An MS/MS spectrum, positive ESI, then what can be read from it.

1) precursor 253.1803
(253.181,68.8) "C15H25O3+ precursor"; (236.092,78.5); (235.134,81.2); (208.097,56.5); (194.082,58.1); (176.071,68.0); (147.117,43.7) "C11H15+ loss of C4H10O3"; (146.060,54.4); (137.060,67.6) "C8H9O2+ loss of C7H16O"; (123.081,56.7) "C8H11O+ loss of C7H14O2"; (123.045,46.7) "C7H7O2+ loss of C8H18O"; (122.061,40.1); (121.065,55.2) "C8H9O+ loss of C7H16O2"; (119.086,51.5) "C9H11+ loss of C6H14O3"; (111.081,39.7) "C7H11O+ loss of C8H14O2"; (110.061,38.9); (109.102,47.7) "C8H13+ loss of C7H12O3"; (109.065,51.6) "C7H9O+ loss of C8H16O2"; (107.086,53.2) "C8H11+ loss of C7H14O3"; (107.050,47.4) "C7H7O+ loss of C8H18O2"; (105.071,59.7) "C8H9+ loss of C7H16O3"; (98.985,100.0); (97.066,47.7) "C6H9O+ loss of C9H16O2"; (97.029,48.9) "C5H5O2+ loss of C10H20O"; (95.086,49.1) "C7H11+ loss of C8H14O3"; (95.050,44.7) "C6H7O+ loss of C9H18O2"; (93.071,58.9) "C7H9+ loss of C8H16O3"; (91.055,51.7) "C7H7+ loss of C8H18O3"; (85.029,89.0) "C4H5O2+ loss of C11H20O"; (81.071,99.8) "C6H9+ loss of C9H16O3"; (81.034,75.0) "C5H5O+ loss of C10H20O2"; (79.055,45.7) "C6H7+ loss of C9H18O3"; (71.050,51.7) "C4H7O+ loss of C11H18O2"; (69.071,66.0) "C5H9+ loss of C10H16O3"; (69.034,43.2) "C4H5O+ loss of C11H20O2"; (67.055,39.9) "C5H7+ loss of C10H18O3"
ID: C15H25O3+; most likely C15H24O3 as [M+H]+. No structure assigned. Eluted at 5.7 min.

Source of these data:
Species: Cyrtopodium glutiniferum
Instrument: Q Exactive Plus
Preparation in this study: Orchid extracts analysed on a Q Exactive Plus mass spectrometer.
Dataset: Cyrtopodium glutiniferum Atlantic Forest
